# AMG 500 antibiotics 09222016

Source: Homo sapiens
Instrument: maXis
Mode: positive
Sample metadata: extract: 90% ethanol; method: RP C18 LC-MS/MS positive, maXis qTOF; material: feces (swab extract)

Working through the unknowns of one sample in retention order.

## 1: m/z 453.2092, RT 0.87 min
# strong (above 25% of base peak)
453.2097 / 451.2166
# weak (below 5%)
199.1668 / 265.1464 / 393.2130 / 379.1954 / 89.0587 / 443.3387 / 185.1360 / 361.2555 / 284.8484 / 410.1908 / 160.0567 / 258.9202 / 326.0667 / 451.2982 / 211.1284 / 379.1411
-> Tentative composition C18H38KO10+. This ion alone may not settle the call.

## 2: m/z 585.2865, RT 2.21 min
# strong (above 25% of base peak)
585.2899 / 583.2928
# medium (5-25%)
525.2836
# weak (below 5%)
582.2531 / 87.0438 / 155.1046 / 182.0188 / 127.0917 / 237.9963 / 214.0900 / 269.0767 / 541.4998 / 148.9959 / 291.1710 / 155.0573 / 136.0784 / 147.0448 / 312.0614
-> Tentative composition C24H50KO13+. This ion alone may not settle the call.

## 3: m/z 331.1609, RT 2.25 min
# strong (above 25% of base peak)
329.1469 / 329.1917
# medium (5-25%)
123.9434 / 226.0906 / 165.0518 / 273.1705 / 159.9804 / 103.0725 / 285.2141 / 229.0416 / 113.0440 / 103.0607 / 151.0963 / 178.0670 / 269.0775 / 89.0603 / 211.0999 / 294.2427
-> Precursor loses C6H12O6 to 151.0963. By mass alone: 151.0963 C6H15O4+. No confident formula. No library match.

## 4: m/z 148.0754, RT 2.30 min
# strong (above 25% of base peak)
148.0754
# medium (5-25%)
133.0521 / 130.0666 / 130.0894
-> Likely formula C9H9NO ([M+H]+, ion C9H10NO+).

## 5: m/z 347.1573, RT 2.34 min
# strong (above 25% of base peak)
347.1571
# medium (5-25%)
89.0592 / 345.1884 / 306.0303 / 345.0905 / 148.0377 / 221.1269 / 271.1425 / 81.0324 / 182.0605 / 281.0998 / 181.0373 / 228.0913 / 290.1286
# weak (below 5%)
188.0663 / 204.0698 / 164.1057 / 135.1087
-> By mass alone: 89.0592 C4H9O2+. Commonly read as 89.0592 (polyethylene glycol unit), though other structures fit. No confident formula. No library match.

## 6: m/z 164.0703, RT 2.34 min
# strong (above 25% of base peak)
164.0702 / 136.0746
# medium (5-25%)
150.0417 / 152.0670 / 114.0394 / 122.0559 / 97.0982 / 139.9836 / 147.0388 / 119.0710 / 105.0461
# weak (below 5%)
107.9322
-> Ion formula C9H10NO2+; adduct and structure open.

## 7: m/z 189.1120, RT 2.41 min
# strong (above 25% of base peak)
189.1125 [C9H17O4+ precursor] / 125.0948 [C8H13O+ loss of CH2O2 + H2O] / 97.1015 [C7H13+ loss of C2H4O4]
# medium (5-25%)
171.1024 / 153.0913 [C9H13O2+ loss of 2 H2O] / 83.0836
# weak (below 5%)
79.0569 / 119.0618 / 143.1062 [C8H15O2+ loss of CH2O2] / 107.0841 / 126.1006 / 135.0784 / 167.0600 / 113.0344 / 123.0695 / 155.9516 / 134.0641 / 157.0987
-> Ion formula C9H17O4+; adduct and structure open. A better scan would help confirm this. Estimated probability 0.98.

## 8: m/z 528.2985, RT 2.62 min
# strong (above 25% of base peak)
510.2888 [C27H44NO6S+ loss of H2O] / 412.3216 [C24H46NO2S+]
# medium (5-25%)
89.0600 / 528.2993 [C27H46NO7S+ precursor] / 161.1321 [C12H17+] / 133.0852 / 511.2866 / 430.3297 [C27H44NO3+ loss of H2O4S] / 128.0700 [C6H10NO2+] / 413.3302 / 508.2677 / 526.2820 / 144.0777 / 525.2972 / 174.1825 / 255.2069 / 228.1033 / 156.1017 [C8H14NO2+]
-> Tentative composition C27H46NO7S+. Estimated probability 0.83.
